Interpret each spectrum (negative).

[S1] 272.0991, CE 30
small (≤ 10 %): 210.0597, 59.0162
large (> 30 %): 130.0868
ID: No confident formula. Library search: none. RT = 4.3 min

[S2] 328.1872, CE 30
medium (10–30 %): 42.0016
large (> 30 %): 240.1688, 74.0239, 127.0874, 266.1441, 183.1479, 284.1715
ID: Ion formula probably C15H26N3O5-. This ion alone may not settle the call. RT = 4.5 min

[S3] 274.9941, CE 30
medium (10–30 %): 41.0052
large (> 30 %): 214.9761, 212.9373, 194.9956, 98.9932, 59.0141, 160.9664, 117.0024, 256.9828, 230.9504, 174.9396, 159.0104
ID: Reads as inorganic or metal-containing ion. This scan alone may not settle the call. Confidence 0.78. RT = 4.6 min

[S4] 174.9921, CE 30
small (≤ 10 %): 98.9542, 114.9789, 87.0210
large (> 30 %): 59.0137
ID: Low-mass fragments fit 59.0137 C2H3O2-. Candidate ion formulas, none certain: C4H4N2O4P- (score 0.10, explains 59%). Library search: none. RT = 4.4 min

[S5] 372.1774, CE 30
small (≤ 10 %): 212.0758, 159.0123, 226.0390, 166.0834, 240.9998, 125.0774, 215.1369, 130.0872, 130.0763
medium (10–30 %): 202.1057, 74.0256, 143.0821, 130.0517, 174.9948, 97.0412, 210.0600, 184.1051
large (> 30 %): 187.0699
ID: Low-mass fragments fit 143.0821 C6H11N2O2-, 130.0517 C5H8NO3-, 74.0256 C2H4NO2-. No confident formula. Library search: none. RT = 4.3 min

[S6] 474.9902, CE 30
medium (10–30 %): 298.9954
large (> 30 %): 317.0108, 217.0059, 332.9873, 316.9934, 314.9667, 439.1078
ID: Reads as inorganic or metal-containing ion. This scan alone may not settle the call. Confidence 0.78. RT = 4.3 min

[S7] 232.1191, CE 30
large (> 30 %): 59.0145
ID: Ion C10H18NO5-, likely [M-H]- of C10H19NO5; structure open. This scan alone may not settle the call. Confidence 0.84. RT = 4.7 min

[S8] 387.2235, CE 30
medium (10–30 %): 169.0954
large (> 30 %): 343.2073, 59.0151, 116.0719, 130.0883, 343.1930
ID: The ion is C17H31N4O6-. This scan alone may not settle the call. RT = 4.3 min

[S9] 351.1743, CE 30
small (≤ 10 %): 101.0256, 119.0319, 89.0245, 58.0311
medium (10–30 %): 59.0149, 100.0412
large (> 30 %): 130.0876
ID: Low-mass fragments fit 130.0876 C6H12NO2-, 100.0412 C4H6NO2-. No confident formula. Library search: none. RT = 4.4 min

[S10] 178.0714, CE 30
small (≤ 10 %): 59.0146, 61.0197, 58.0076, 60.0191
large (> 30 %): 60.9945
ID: Ion formula probably C6H12NO5-. This ion alone may not settle the call. RT = 4.4 min

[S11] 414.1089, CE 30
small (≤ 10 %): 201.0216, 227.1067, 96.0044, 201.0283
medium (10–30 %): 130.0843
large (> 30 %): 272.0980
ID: No confident formula. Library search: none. RT = 4.3 min

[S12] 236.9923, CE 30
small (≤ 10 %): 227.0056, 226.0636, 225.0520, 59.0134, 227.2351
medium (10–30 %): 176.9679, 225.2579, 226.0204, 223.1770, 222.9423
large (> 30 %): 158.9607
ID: Reads as inorganic or metal-containing ion. Confidence 0.80. RT = 4.4 min

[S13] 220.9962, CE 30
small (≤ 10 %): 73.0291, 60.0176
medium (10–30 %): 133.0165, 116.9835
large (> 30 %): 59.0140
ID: Low-mass fragments fit 73.0291 C3H5O2-, 59.0140 C2H3O2-. Candidate ion formulas, none certain: C5H6N2O6P- (score 0.38, explains 89%). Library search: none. RT = 4.3 min

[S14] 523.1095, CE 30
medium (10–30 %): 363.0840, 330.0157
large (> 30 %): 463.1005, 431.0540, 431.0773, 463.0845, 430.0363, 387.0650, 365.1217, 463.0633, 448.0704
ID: Ion formula probably C23H23O14-. This scan alone may not settle the call. Much of the strong signal is not assigned to this ion. RT = 4.5 min

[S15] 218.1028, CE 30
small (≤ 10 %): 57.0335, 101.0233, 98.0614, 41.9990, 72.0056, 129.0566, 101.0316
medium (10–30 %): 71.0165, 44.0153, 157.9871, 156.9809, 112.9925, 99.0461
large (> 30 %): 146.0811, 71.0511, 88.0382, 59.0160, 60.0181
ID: The ion is C9H16NO5-. This scan alone may not settle the call. RT = 4.3 min

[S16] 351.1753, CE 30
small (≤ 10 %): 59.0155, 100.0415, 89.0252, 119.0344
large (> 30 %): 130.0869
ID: Fragment formulas: 130.0869 C6H12NO2-, 119.0344 C4H7O4-, 89.0252 C3H5O3-. Ion formula probably C14H27N2O8-. Confidence 0.52. RT = 4.4 min

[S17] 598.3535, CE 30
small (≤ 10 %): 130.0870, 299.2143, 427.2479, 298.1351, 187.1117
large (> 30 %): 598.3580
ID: Candidate ion formulas, none certain: C30H52N3O7S- (score 0.39, explains 100%). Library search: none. RT = 4.4 min

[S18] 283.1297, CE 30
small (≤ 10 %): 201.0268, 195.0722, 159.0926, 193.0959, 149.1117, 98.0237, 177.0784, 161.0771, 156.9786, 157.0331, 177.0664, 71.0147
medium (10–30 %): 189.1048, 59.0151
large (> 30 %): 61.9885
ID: Candidate ion formulas, none certain: C13H19N2O5- (score 0.49, explains 41%). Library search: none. RT = 4.5 min

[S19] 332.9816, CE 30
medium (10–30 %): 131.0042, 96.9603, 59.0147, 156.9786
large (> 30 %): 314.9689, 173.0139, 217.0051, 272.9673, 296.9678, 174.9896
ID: Low-mass fragments fit 59.0147 C2H3O2-. Candidate ion formulas, none certain: C11H4F3N2O5S- (score 0.59, explains 84%). Top candidate: [M-H]- of C11H5F3N2O5S. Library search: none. RT = 4.3 min

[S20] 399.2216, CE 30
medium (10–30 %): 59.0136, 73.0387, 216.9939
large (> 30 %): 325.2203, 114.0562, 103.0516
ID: Losses from the precursor: C2H2O3 to 325.2203. Low-mass fragments fit 114.0562 C5H8NO2-, 59.0136 C2H3O2-. No confident formula. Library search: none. RT = 4.3 min

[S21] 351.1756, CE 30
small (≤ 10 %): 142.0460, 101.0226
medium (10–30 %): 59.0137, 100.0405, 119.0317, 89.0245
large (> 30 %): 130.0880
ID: Ion formula probably C14H27N2O8-. Confidence 0.52. RT = 4.3 min

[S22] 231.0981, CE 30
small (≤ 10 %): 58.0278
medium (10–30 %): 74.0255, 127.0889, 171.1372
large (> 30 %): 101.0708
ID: Ion formula probably C9H15N2O5-. This scan alone may not settle the call. RT = 4.5 min

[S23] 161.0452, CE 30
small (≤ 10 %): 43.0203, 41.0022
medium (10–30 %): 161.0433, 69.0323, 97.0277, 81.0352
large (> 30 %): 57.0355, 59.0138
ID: Ion C6H9O5-, likely [M-H]- of C6H10O5; structure open. This scan alone may not settle the call. Confidence 0.75. RT = 4.4 min.
Structure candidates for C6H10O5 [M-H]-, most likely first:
  Meglutol, CC(O)(CC(=O)O)CC(=O)O 0.19
  (2-hydroxyacetyl) 2-hydroxy-2-methylpropanoate, CC(C)(O)C(=O)OC(=O)CO 0.05
  none of these 0.76

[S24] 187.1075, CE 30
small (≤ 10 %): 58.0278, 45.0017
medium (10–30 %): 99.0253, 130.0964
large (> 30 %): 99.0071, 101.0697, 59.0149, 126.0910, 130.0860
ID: The ion is C8H15N2O3-. This scan alone may not settle the call. Much of the strong signal is not assigned to this ion. RT = 4.5 min

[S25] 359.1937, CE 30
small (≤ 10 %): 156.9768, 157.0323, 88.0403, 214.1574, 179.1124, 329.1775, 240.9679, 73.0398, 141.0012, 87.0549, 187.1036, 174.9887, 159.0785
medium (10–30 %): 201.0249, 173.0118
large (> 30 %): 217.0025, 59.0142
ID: Low-mass fragments fit 88.0403 C3H6NO2-, 59.0142 C2H3O2-. No confident formula. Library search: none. The spectrum may be mixed. RT = 4.7 min

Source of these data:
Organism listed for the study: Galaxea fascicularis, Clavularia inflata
Acquired on: ABI Sciex 6600 TripleTOF
Preparation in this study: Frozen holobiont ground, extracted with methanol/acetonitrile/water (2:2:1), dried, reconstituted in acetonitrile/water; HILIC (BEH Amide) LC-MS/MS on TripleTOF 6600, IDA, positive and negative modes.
Method: HILIC, negative mode
Treatment: control (27 °C)
Time: 72 h
Material: whole coral holobiont
Sample: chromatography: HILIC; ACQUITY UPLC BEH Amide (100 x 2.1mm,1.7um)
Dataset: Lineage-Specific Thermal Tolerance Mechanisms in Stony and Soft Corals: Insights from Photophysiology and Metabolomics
